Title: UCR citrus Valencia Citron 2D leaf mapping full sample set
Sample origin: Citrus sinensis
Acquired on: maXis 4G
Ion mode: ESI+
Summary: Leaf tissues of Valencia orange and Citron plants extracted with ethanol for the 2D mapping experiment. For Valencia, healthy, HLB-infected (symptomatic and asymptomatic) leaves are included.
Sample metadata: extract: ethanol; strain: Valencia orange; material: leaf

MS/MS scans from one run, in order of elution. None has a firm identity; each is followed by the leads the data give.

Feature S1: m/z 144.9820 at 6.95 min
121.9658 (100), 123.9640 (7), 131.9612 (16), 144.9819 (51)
Reads as inorganic or metal-containing ion. (p = 0.80)

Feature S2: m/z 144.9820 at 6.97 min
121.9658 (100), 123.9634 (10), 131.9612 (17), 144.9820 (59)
Reads as inorganic or metal-containing ion. (p = 0.80)

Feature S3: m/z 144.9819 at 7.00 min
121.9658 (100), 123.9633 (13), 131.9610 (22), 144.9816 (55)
Reads as inorganic or metal-containing ion. (p = 0.80)

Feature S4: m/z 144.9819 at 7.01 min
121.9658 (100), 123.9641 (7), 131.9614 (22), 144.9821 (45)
Reads as inorganic or metal-containing ion. (p = 0.80)

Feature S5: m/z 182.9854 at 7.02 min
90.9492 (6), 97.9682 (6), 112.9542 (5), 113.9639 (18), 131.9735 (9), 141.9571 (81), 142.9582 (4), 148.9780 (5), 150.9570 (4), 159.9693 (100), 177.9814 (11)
Reads as inorganic or metal-containing ion. (p = 0.80)

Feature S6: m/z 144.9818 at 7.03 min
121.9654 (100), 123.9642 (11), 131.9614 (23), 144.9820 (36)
Reads as inorganic or metal-containing ion. (p = 0.80)

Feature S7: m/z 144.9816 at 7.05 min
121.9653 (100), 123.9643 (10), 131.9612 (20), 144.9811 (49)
Reads as inorganic or metal-containing ion. (p = 0.80)

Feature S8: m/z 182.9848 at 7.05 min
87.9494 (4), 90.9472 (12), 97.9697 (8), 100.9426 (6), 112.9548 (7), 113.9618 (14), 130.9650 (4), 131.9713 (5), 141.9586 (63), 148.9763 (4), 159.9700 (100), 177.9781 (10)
Reads as inorganic or metal-containing ion. (p = 0.80)

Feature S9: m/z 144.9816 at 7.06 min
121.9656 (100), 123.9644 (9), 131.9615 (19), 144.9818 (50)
Reads as inorganic or metal-containing ion. (p = 0.80)

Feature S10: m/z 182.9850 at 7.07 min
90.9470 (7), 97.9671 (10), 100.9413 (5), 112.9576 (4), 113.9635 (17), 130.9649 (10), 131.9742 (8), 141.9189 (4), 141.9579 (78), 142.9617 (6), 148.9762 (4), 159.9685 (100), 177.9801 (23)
Reads as inorganic or metal-containing ion. (p = 0.80)

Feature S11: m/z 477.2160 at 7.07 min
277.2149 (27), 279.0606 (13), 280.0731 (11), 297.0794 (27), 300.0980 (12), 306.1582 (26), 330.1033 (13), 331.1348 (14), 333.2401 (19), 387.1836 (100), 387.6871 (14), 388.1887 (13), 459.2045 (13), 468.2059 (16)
Mass differences fit H2O to 459.2045. Ranked ion formulas (unconfirmed): C23H33N4O5S+, score 0.15. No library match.

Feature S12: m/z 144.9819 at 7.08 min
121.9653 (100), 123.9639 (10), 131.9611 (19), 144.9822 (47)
Reads as inorganic or metal-containing ion. (p = 0.80)

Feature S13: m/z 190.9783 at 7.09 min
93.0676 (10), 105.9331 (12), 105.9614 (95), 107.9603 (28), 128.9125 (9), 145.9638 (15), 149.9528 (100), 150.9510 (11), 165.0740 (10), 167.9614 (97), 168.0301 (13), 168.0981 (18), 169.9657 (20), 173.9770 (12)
Reads as inorganic or metal-containing ion. (p = 0.80)

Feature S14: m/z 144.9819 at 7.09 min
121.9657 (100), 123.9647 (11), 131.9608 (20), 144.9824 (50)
Reads as inorganic or metal-containing ion. (p = 0.80)

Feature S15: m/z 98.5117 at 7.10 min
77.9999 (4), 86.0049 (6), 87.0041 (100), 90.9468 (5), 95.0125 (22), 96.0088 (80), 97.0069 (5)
Formula: undetermined. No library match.
